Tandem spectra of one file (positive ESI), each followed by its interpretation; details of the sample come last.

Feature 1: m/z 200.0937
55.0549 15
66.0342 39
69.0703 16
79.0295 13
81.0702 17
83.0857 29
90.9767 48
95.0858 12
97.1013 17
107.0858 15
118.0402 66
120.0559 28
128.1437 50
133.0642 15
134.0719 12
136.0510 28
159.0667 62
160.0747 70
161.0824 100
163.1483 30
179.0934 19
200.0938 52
Best ion formula, uncertain: C10H10N5+. RT 7.4 min.
Fragment ions: m/z 55.0549 C4H7+; m/z 66.0342 C4H4N+; m/z 79.0295 C4H3N2+; m/z 118.0402 C6H4N3+ (C4H6N2 lost); m/z 120.0559 C6H6N3+ (C4H4N2 lost); m/z 133.0642 C7H7N3+•; m/z 134.0719 C7H8N3+ (C3H2N2 lost); m/z 159.0667 C8H7N4+ (C2H3N lost); m/z 160.0747 C8H8N4+•; m/z 161.0824 C8H9N4+ (C2HN lost); m/z 200.0938 precursor

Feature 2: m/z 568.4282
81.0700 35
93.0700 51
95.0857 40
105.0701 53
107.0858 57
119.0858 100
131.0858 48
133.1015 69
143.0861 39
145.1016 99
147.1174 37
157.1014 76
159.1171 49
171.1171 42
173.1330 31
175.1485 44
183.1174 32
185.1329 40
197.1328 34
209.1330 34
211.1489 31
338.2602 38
Tentative formulas, best first: C36H59NO2P+ (100% of fragment height). By mass alone: 173.1330 C13H17+, 171.1171 C13H15+, 159.1171 C12H15+, 157.1014 C12H13+, 147.1174 C11H15+, 145.1016 C11H13+, 143.0861 C11H11+, 133.1015 C10H13+, 131.0858 C10H11+, 119.0858 C9H11+, 107.0858 C8H11+, 105.0701 C8H9+, 95.0857 C7H11+, 93.0700 C7H9+, 81.0700 C6H9+. RT 7.4 min.

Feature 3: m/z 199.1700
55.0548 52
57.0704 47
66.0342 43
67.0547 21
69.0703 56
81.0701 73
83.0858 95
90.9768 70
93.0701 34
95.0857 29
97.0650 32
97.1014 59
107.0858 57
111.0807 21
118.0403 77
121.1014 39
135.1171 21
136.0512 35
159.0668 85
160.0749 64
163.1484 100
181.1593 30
[M+H]+ of C12H22O2; probably 5-Dodecanolide, CCCCCCCC1CCCC(=O)O1 or a near isomer. RT 7.4 min.
Possible structures (probability): 5-Dodecanolide, CCCCCCCC1CCCC(=O)O1 as [M+H]+ (37%); gamma-Dodecalactone, CCCCCCCCC1CCC(=O)O1 as [M+H]+ (13%); 7-Hexyloxepan-2-one, CCCCCCC1CCCCC(=O)O1 as [M+H]+ (8%); hydroxydodecanoate, CC(O)CCCCCCCCCC(=O)O as [M+H-H2O]+ (3%); none of these (39%)
Fragment ions: m/z 55.0548 C4H7+; m/z 57.0704 C4H9+; m/z 67.0547 C5H7+; m/z 69.0703 C5H9+; m/z 81.0701 C6H9+; m/z 83.0858 C6H11+; m/z 93.0701 C7H9+; m/z 95.0857 C7H11+; m/z 97.0650 C6H9O+; m/z 97.1014 C7H13+; m/z 107.0858 C8H11+ (C4H12O2 lost); m/z 111.0807 C7H11O+ (C5H12O lost); m/z 121.1014 C9H13+ (C3H10O2 lost); m/z 135.1171 C10H15+ (C2H8O2 lost); m/z 163.1484 C12H19+ (2 H2O lost); m/z 181.1593 C12H21O+ (H2O lost)

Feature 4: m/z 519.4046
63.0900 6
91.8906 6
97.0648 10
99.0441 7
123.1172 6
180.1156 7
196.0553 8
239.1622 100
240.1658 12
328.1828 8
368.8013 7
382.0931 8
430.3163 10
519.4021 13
By mass alone: 123.1172 C9H15+, 99.0441 C5H7O2+, 97.0648 C6H9O+. RT 7.3 min.

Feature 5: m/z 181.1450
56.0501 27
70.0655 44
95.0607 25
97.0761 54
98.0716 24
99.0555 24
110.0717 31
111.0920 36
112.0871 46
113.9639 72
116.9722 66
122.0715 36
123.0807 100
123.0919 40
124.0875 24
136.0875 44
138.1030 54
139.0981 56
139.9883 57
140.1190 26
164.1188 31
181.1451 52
Ion formula C9H17N4+; adduct and structure open. A better scan would help confirm this. RT 7.5 min.
Fragment ions: m/z 56.0501 C3H6N+; m/z 70.0655 C4H8N+; m/z 95.0607 C5H7N2+ (C4H10N2 lost); m/z 97.0761 C5H9N2+ (C4H8N2 lost); m/z 98.0716 C4H8N3+ (C5H9N lost); m/z 110.0717 C5H8N3+ (C4H9N lost); m/z 111.0920 C6H11N2+ (C3H6N2 lost); m/z 112.0871 C5H10N3+ (C4H7N lost); m/z 122.0715 C6H8N3+ (C3H9N lost); m/z 123.0919 C7H11N2+ (C2H6N2 lost); m/z 124.0875 C6H10N3+ (C3H7N lost); m/z 136.0875 C7H10N3+ (C2H7N lost); m/z 138.1030 C7H12N3+ (C2H5N lost); m/z 139.0981 C6H11N4+ (C3H6 lost); m/z 140.1190 C7H14N3+ (C2H3N lost); m/z 164.1188 C9H14N3+ (NH3 lost); m/z 181.1451 precursor

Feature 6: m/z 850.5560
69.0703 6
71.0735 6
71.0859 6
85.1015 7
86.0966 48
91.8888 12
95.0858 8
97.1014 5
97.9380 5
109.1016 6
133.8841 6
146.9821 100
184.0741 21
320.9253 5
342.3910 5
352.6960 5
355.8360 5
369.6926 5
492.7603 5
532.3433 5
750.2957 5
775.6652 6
By mass alone: 109.1016 C8H13+, 97.1014 C7H13+, 95.0858 C7H11+, 86.0966 C5H12N+, 85.1015 C6H13+, 71.0859 C5H11+, 69.0703 C5H9+. RT 7.3 min.

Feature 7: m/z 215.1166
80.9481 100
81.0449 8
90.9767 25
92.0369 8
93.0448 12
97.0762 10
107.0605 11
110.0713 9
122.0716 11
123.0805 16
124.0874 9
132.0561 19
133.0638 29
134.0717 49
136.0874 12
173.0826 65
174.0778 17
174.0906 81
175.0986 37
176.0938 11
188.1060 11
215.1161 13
Neutral losses: HCN to 188.1060. By mass alone: 174.0778 C8H8N5+, 173.0826 C9H9N4+, 136.0874 C7H10N3+, 123.0805 C8H11O+, 107.0605 C6H7N2+, 97.0762 C5H9N2+, 93.0448 C5H5N2+, 81.0449 C4H5N2+. RT 7.4 min.

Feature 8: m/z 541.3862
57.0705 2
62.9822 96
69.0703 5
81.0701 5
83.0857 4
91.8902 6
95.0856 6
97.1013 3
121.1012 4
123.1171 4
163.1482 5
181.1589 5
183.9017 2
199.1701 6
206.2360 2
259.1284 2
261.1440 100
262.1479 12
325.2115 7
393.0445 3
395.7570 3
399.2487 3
By mass alone: 95.0856 C7H11+, 81.0701 C6H9+, 69.0703 C5H9+. RT 7.4 min.

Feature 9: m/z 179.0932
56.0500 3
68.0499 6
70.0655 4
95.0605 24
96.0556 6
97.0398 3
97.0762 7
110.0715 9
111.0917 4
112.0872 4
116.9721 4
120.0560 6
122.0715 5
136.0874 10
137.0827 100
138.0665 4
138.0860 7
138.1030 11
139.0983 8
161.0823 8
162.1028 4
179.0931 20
Likely formula C8H10N4O ([M+H]+, ion C8H11N4O+). RT 7.5 min.
Fragment ions: m/z 68.0499 C4H6N+; m/z 95.0605 C5H7N2+ (C3H4N2O lost); m/z 96.0556 C4H6N3+ (C4H5NO lost); m/z 97.0762 C5H9N2+ (C3H2N2O lost); m/z 110.0715 C5H8N3+ (C3H3NO lost); m/z 112.0872 C5H10N3+ (C3HNO lost); m/z 120.0560 C6H6N3+ (C2H5NO lost); m/z 122.0715 C6H8N3+ (C2H3NO lost); m/z 136.0874 C7H10N3+ (HNCO lost); m/z 137.0827 C6H9N4+ (C2H2O lost); m/z 161.0823 C8H9N4+ (H2O lost); m/z 179.0931 precursor

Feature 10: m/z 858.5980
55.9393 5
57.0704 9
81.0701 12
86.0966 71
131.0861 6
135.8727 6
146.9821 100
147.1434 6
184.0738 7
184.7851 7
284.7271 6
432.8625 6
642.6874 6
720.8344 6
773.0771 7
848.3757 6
Best ion formula, uncertain: C50H85NO8P+. A better scan would help confirm this. Much of the strong signal is not assigned to this ion. RT 7.3 min.

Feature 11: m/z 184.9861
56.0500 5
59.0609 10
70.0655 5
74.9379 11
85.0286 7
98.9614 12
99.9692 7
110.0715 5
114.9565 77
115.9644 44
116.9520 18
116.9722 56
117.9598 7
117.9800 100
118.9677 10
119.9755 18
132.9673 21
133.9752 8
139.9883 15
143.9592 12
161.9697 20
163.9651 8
Reads as inorganic or metal-containing ion. A better scan would help confirm this. RT 7.4 min.

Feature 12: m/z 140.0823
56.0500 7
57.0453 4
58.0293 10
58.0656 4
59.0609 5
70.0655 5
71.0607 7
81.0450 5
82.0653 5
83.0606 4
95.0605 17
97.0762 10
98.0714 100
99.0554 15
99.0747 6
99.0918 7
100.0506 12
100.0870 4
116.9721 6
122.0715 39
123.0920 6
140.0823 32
Likely formula C6H9N3O ([M+H]+, ion C6H10N3O+). RT 7.5 min.
Fragment ions: m/z 56.0500 C3H6N+ (C3H4N2O lost); m/z 57.0453 C2H5N2+ (C4H5NO lost); m/z 58.0293 C2H4NO+ (C4H6N2 lost); m/z 59.0609 C2H7N2+ (C4H3NO lost); m/z 70.0655 C4H8N+ (C2H2N2O lost); m/z 71.0607 C3H7N2+ (C3H3NO lost); m/z 81.0450 C4H5N2+ (C2H5NO lost); m/z 82.0653 C5H8N+ (CH2N2O lost); m/z 95.0605 C5H7N2+ (CH3NO lost); m/z 97.0762 C5H9N2+ (HNCO lost); m/z 98.0714 C4H8N3+ (C2H2O lost); m/z 99.0554 C4H7N2O+ (C2H3N lost); m/z 100.0506 C3H6N3O+ (C3H4 lost); m/z 122.0715 C6H8N3+ (H2O lost); m/z 140.0823 precursor

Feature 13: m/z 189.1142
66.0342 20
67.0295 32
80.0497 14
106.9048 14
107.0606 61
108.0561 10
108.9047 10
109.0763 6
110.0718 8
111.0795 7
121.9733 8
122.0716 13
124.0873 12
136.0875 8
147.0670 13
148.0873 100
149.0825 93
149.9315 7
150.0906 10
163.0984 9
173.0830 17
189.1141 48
Best ion formula, uncertain: C10H13N4+. RT 7.3 min.
Fragment ions: m/z 66.0342 C4H4N+; m/z 67.0295 C3H3N2+; m/z 80.0497 C5H6N+; m/z 107.0606 C6H7N2+ (C4H6N2 lost); m/z 108.0561 C5H6N3+ (C5H7N lost); m/z 109.0763 C6H9N2+ (C4H4N2 lost); m/z 110.0718 C5H8N3+ (C5H5N lost); m/z 122.0716 C6H8N3+ (C4H5N lost); m/z 124.0873 C6H10N3+ (C4H3N lost); m/z 136.0875 C7H10N3+ (C3H3N lost); m/z 147.0670 C7H7N4+ (C3H6 lost); m/z 148.0873 C8H10N3+ (C2H3N lost); m/z 149.0825 C7H9N4+ (C3H4 lost); m/z 163.0984 C8H11N4+ (C2H2 lost); m/z 173.0830 C9H9N4+ (CH4 lost); m/z 189.1141 precursor

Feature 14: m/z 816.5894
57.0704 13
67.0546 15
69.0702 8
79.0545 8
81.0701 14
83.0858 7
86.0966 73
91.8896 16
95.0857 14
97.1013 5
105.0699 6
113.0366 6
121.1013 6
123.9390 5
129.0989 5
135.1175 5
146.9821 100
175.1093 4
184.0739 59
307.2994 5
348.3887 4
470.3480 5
By mass alone: 135.1175 C10H15+, 121.1013 C9H13+, 105.0699 C8H9+, 97.1013 C7H13+, 95.0857 C7H11+, 86.0966 C5H12N+, 83.0858 C6H11+, 81.0701 C6H9+, 79.0545 C6H7+, 69.0702 C5H9+, 67.0546 C5H7+, 57.0704 C4H9+. RT 7.3 min.

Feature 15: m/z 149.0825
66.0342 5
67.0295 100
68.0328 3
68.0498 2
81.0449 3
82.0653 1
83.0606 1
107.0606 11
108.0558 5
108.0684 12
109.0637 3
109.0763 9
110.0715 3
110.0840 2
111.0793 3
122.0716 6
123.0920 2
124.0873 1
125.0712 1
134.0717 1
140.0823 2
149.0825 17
Likely formula C7H8N4 ([M+H]+, ion C7H9N4+). RT 7.4 min.
Possible structures for C7H8N4 [M+H]+ (probability): (2,6-dimethylpyrimidin-4-yl)cyanamide, Cc1cc(NC#N)nc(C)n1 (40%); (4,6-Dimethylpyrimidin-2-yl)cyanamide, Cc1cc(C)nc(NC#N)n1 (14%); 5,7-dimethyl-[1,2,4]triazolo[1,5-a]pyrimidine, Cc1cc(C)n2ncnc2n1 (10%); none of these (36%)
Fragment ions: m/z 66.0342 C4H4N+ (C3H5N3 lost); m/z 67.0295 C3H3N2+ (C4H6N2 lost); m/z 107.0606 C6H7N2+ (CH2N2 lost); m/z 108.0558 C5H6N3+ (C2H3N lost); m/z 108.0684 C6H8N2+•; m/z 109.0763 C6H9N2+ (CN2 lost); m/z 122.0716 C6H8N3+ (HCN lost); m/z 149.0825 precursor

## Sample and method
Source: Homo sapiens
Instrument: Q Exactive
Study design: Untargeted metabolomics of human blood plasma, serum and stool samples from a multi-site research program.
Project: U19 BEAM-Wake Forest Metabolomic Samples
Tags: Serum, Plasma, Fecal
